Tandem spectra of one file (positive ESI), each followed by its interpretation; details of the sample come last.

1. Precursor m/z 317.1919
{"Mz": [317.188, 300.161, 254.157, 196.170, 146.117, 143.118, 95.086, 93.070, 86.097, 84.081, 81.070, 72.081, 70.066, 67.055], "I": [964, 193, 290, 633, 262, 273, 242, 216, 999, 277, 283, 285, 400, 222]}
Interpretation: By mass alone: 95.086 C7H11+, 93.070 C7H9+, 86.097 C5H12N+, 84.081 C5H10N+, 81.070 C6H9+, 72.081 C4H10N+, 70.066 C4H8N+, 67.055 C5H7+. Formula: undetermined. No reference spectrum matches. Retention time: 145 s.

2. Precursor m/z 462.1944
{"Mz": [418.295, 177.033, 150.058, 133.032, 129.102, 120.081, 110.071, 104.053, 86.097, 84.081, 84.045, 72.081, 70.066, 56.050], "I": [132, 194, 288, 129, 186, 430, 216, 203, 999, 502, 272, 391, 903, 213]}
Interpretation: By mass alone: 120.081 C8H10N+, 110.071 C5H8N3+, 86.097 C5H12N+, 84.081 C5H10N+, 84.045 C4H6NO+, 72.081 C4H10N+, 70.066 C4H8N+, 56.050 C3H6N+. Formula: undetermined. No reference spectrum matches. Retention time: 145 s.

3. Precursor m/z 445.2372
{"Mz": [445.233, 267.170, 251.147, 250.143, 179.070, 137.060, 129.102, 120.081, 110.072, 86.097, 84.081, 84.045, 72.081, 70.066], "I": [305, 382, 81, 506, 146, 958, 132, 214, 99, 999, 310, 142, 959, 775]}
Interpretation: By mass alone: 120.081 C8H10N+, 110.072 C5H8N3+, 86.097 C5H12N+, 84.081 C5H10N+, 84.045 C4H6NO+, 72.081 C4H10N+, 70.066 C4H8N+. Candidate ion formulas, none certain: C21H37N2O6S+, score 0.36. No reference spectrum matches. Retention time: 145 s.

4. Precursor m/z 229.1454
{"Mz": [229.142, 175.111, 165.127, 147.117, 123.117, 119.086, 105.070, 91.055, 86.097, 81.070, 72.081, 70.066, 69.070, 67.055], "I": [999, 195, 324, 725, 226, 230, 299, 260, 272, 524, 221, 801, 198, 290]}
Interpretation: Candidate ion formulas, none certain: C13H17N4+, score 0.73. Top candidate: [M+H]+ of C13H16N4. Under C13H17N4+: peaks explained: 147.117 C11H15+, 123.117 C9H15+, 119.086 C9H11+, 105.070 C8H9+, 91.055 C7H7+, 86.097 C5H12N+, 81.070 C6H9+, 72.081 C4H10N+, 70.066 C4H8N+, 69.070 C5H9+, 67.055 C5H7+. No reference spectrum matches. Retention time: 146 s.

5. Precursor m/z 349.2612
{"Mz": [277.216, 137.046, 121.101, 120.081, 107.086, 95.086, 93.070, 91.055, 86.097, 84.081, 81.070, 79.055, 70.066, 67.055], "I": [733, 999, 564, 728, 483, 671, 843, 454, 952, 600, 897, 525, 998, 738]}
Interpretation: By mass alone: 121.101 C9H13+, 120.081 C8H10N+, 107.086 C8H11+, 95.086 C7H11+, 93.070 C7H9+, 91.055 C7H7+, 86.097 C5H12N+, 84.081 C5H10N+, 81.070 C6H9+, 79.055 C6H7+, 70.066 C4H8N+, 67.055 C5H7+. Formula: undetermined. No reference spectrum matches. Retention time: 146 s.

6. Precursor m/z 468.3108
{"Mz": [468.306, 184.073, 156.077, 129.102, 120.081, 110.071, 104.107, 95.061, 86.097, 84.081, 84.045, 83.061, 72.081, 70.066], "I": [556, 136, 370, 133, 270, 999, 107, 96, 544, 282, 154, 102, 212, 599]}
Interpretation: By mass alone: 156.077 C6H10N3O2+, 120.081 C8H10N+, 110.071 C5H8N3+, 104.107 C5H14NO+, 95.061 C5H7N2+, 86.097 C5H12N+, 84.081 C5H10N+, 84.045 C4H6NO+, 83.061 C4H7N2+, 72.081 C4H10N+, 70.066 C4H8N+. Formula: undetermined. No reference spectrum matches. Retention time: 146 s.

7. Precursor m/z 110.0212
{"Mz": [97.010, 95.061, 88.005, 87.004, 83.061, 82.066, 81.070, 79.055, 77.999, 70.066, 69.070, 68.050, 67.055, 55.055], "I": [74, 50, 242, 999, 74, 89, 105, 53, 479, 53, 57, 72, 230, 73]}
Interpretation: Formula: undetermined. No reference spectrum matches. Retention time: 146 s.

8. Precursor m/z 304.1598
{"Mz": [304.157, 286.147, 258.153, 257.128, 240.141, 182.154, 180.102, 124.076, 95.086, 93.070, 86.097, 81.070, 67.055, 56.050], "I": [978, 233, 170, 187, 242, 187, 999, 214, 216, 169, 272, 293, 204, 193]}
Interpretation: By mass alone: 95.086 C7H11+, 93.070 C7H9+, 86.097 C5H12N+, 81.070 C6H9+, 67.055 C5H7+, 56.050 C3H6N+. Formula: undetermined. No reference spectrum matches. Retention time: 146 s.

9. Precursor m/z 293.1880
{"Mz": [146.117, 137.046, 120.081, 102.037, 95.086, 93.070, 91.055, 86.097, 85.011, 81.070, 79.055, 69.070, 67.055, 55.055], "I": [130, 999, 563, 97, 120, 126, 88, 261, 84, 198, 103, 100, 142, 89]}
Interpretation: Ion formula probably C16H25N2O3+. A better scan would help confirm this. (p = 0.73). Retention time: 147 s.
Assigned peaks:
  146.117 = C7H16NO2+
  120.081 = C8H10N+
  95.086 = C7H11+
  93.070 = C7H9+
  91.055 = C7H7+
  86.097 = C5H12N+
  81.070 = C6H9+
  79.055 = C6H7+
  69.070 = C5H9+
  67.055 = C5H7+
  55.055 = C4H7+

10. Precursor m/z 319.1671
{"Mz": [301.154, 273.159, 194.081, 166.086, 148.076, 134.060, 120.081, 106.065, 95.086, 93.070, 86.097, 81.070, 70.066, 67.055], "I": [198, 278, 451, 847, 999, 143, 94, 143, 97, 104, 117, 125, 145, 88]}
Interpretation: Likely formula C17H22N2O4 ([M+H]+, ion C17H23N2O4+). (p = 0.86). Retention time: 147 s.
Assigned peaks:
  273.159 = C16H21N2O2+ (CH2O2 lost)
  194.081 = C10H12NO3+
  166.086 = C9H12NO2+
  148.076 = C9H10NO+
  134.060 = C8H8NO+
  120.081 = C8H10N+
  106.065 = C7H8N+
  95.086 = C7H11+
  93.070 = C7H9+
  86.097 = C5H12N+
  81.070 = C6H9+
  70.066 = C4H8N+
  67.055 = C5H7+

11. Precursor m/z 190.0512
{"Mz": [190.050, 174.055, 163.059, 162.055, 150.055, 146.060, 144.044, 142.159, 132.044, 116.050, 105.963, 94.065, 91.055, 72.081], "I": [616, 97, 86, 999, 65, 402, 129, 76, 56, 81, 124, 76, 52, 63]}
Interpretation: Ion formula probably C10H8NO3+. (p = 0.71). Retention time: 147 s.
Assigned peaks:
  190.050 = precursor
  162.055 = C9H8NO2+ (CO lost)
  146.060 = C9H8NO+ (CO2 lost)
  144.044 = C9H6NO+ (CH2O2 lost)
  132.044 = C8H6NO+ (C2H2O2 lost)
  116.050 = C8H6N+ (C2H2O3 lost)
  91.055 = C7H7+ (C3HNO3 lost)
Chance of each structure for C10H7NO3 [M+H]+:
  Kynurenic acid, O=C(O)c1cc(=O)c2ccccc2[nH]1 (38%)
  something else (62%)

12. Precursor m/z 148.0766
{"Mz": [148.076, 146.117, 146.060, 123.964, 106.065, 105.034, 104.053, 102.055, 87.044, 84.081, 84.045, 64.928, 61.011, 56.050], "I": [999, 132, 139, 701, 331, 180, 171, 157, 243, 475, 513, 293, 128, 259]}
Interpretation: Likely formula C9H9NO ([M+H]+, ion C9H10NO+). Retention time: 147 s.

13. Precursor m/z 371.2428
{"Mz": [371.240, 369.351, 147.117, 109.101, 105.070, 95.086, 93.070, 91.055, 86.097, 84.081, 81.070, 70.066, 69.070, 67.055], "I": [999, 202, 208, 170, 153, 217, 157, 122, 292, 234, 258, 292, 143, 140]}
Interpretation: By mass alone: 147.117 C11H15+, 109.101 C8H13+, 105.070 C8H9+, 95.086 C7H11+, 93.070 C7H9+, 91.055 C7H7+, 86.097 C5H12N+, 84.081 C5H10N+, 81.070 C6H9+, 70.066 C4H8N+, 69.070 C5H9+, 67.055 C5H7+. Formula: undetermined. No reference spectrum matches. Retention time: 147 s.

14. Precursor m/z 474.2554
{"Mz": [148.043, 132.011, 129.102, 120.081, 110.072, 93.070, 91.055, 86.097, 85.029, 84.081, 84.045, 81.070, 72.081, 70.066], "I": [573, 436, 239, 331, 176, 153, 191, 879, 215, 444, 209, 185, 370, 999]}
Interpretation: By mass alone: 120.081 C8H10N+, 93.070 C7H9+, 91.055 C7H7+, 86.097 C5H12N+, 85.029 C4H5O2+, 84.081 C5H10N+, 84.045 C4H6NO+, 81.070 C6H9+, 72.081 C4H10N+, 70.066 C4H8N+. Formula: undetermined. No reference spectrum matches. Retention time: 147 s.

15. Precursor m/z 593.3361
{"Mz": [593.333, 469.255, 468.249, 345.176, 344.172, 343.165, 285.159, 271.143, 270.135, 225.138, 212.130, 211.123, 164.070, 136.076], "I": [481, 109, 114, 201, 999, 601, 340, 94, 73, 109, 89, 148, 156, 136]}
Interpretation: Likely formula C33H44N4O6 ([M+H]+, ion C33H45N4O6+). Likely class: Tetrapyrroles and derivatives. (p = 0.74). Retention time: 148 s.
Assigned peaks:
  593.333 = precursor
  468.249 = C26H34N3O5+
  344.172 = C14H24N4O6+•
  343.165 = C19H23N2O4+
  285.159 = C17H21N2O2+
  270.135 = C13H20NO5+
  225.138 = C15H17N2+
  211.123 = C14H15N2+
  164.070 = C9H10NO2+
  136.076 = C8H10NO+
Chance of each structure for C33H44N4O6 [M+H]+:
  CCC1=C(C)C(CC2=NC(=Cc3[nH]c(CC4NC(=O)C(C)C4CC)c(C)c3CCC(=O)O)C(CCC(=O)O)=C2C)NC1=O (in silico) (17%)
  something else (83%)

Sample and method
Source: Mus musculus
Acquired on: Q Exactive Plus
This injection: time: 10 days of treatment; intestine segment position: A; health: acute Chagas disease (T. cruzi infected); material: large intestine tissue; treatment: carnitine
Project: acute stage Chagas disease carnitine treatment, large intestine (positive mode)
